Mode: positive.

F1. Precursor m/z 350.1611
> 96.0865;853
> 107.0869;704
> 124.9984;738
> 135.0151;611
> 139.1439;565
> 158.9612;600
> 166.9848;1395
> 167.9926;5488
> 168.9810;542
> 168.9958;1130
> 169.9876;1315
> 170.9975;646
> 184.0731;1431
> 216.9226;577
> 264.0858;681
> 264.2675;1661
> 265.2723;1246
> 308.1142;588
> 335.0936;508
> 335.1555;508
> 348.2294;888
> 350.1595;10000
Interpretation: Mass differences fit C3H6 to 308.1142. Fragments with one fitting formula: 107.0869 C8H11+. It comes off at 13.0 min.

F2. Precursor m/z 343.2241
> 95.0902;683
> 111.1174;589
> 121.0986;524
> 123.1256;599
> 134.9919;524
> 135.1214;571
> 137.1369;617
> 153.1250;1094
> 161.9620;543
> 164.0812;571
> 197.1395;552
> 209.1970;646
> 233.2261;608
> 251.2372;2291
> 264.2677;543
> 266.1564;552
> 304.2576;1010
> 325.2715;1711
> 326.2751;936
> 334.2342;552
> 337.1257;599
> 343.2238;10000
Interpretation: Fragments with one fitting formula: 111.1174 C8H15+. It comes off at 11.3 min.

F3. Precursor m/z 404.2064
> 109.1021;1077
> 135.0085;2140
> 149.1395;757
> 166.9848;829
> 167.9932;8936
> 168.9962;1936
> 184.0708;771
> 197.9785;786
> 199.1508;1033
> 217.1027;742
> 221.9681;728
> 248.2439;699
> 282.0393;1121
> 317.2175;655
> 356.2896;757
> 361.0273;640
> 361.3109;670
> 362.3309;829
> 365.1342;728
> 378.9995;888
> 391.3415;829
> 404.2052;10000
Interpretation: Fragments with one fitting formula: 149.1395 C5H17N4O+, 109.1021 C8H13+. It comes off at 13.7 min.

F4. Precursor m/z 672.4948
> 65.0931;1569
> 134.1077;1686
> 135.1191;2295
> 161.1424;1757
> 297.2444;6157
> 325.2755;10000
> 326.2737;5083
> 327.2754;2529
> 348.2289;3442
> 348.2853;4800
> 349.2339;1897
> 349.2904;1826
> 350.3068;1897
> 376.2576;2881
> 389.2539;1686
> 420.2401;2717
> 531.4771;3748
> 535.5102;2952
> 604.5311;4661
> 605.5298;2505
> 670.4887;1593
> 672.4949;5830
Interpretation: Mass differences fit C2H8NO4P to 531.4771. It comes off at 12.4 min.

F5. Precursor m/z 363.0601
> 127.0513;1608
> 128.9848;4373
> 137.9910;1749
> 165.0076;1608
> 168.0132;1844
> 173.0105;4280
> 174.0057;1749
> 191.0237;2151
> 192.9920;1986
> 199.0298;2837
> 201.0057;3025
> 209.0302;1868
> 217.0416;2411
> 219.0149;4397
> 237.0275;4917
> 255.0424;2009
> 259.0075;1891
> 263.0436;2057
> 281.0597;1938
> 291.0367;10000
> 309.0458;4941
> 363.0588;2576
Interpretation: Reads as metal adduct ion. A better scan would help confirm this. It comes off at 0.8 min.

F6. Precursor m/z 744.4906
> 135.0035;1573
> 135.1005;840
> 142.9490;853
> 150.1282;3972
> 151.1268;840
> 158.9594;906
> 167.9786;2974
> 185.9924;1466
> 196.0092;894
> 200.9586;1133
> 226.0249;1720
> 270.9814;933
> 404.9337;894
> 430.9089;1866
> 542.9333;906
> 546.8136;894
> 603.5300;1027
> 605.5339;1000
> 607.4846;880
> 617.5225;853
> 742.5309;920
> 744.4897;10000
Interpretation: Fragments with one fitting formula: 150.1282 C10H16N+, 135.1005 C6H15O3+. It comes off at 14.5 min.

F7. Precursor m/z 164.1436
> 71.0371;146
> 93.0711;159 [C7H9+ (loss of C4H9N)]
> 94.8750;172
> 107.0704;162
> 120.0838;414
> 121.0836;172
> 122.0574;156
> 128.9723;220
> 131.0714;172
> 132.0700;188
> 134.0963;1726 [C9H12N+ (loss of C2H6)]
> 135.1040;3381
> 136.1054;385
> 145.0700;162
> 146.0829;182
> 147.0824;185
> 147.1059;239
> 148.1108;459 [C10H14N+ (loss of CH4)]
> 149.1204;1621
> 153.0709;201
> 162.1275;296
> 164.1435;10000 [C11H18N+ (precursor)]
Interpretation: Likely formula C11H17N ([M+H]+, ion C11H18N+). A better scan would help confirm this. It comes off at 14.4 min.

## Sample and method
Species: Veillonella oral taxon 158
MS platform: maXis
Material: biofilm extract
Project: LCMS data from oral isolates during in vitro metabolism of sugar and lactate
